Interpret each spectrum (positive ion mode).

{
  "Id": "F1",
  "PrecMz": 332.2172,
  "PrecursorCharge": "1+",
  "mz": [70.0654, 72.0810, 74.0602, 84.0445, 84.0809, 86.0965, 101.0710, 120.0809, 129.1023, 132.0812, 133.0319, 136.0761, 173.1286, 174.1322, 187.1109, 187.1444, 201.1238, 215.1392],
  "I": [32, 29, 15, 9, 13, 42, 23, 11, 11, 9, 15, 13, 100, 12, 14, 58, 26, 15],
  "annotation": ["C4H8N+", "C4H10N+", "C3H8NO+", "C4H6NO+", "C5H10N+", "C5H12N+", "C4H9N2O+", "C8H10N+", "C6H13N2O+", "C9H10N+", "", "C8H10NO+", "C8H17N2O2+", "", "C13H15O+", "C9H19N2O2+", "C9H17N2O3+", "C10H19N2O3+"]
}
Ion C15H30N3O5+, likely [M+H]+ of C15H29N3O5; structure open. Eluted at 1.8 min.
Structure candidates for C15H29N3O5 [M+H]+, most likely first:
- Thr-Val-Ile, CCC(C)C(NC(=O)C(NC(=O)C(N)C(C)O)C(C)C)C(=O)O, p=0.30
- Thr-Val-Leu, CC(C)CC(NC(=O)C(NC(=O)C(N)C(C)O)C(C)C)C(=O)O, p=0.11
- something else, p=0.59

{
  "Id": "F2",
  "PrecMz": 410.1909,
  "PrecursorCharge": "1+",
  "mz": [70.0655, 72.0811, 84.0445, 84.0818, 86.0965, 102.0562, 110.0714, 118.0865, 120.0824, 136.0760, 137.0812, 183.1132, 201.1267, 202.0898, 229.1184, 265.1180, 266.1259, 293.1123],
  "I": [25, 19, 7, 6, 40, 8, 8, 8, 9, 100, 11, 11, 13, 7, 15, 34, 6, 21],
  "annotation": ["C4H8N+", "C4H10N+", "C4H6NO+", "C5H10N+", "C5H12N+", "", "C5H8N3+", "C5H12NO2+", "", "C8H10NO+", "", "C9H15N2O2+", "C14H17O+", "", "C10H17N2O4+", "C13H17N2O4+", "", "C14H17N2O5+"]
}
[M+H]+ of C19H27N3O7; a weak lead is Glu-Tyr-Val, CC(C)C(NC(=O)C(Cc1ccc(O)cc1)NC(=O)C(N)CCC(=O)O)C(=O)O or something close to it. Eluted at 1.8 min.
Structure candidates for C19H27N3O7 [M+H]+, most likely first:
- Tyr-Glu-Val, CC(C)C(NC(=O)C(CCC(=O)O)NC(=O)C(N)Cc1ccc(O)cc1)C(=O)O, p=0.14
- Glu-Tyr-Val, CC(C)C(NC(=O)C(Cc1ccc(O)cc1)NC(=O)C(N)CCC(=O)O)C(=O)O, p=0.05
- something else, p=0.81

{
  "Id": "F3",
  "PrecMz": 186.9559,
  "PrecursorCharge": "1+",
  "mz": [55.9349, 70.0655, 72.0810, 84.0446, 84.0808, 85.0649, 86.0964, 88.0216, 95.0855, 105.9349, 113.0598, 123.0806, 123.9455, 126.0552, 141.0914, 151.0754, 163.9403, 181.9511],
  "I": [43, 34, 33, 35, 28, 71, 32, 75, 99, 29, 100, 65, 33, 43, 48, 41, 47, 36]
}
Likely iron adduct ion: FeC4H5NO4+. This scan alone may not settle the call. Eluted at 1.8 min.

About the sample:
Source: Mus musculus
Instrument: Q-Exactive
Preparation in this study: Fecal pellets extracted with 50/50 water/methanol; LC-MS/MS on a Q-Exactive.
Sample: time: collection 10; medium: high-fat diet; cage: 4; material: feces; setting: On counter; extract: 50/50 water/methanol; latitude and longitude as deposited: 32.84 N, 117.26 W; dose: 8 weeks; genotype: LDLR knockout; treatment: room air control
Title: Mouse Fecal Metabolites
MassIVE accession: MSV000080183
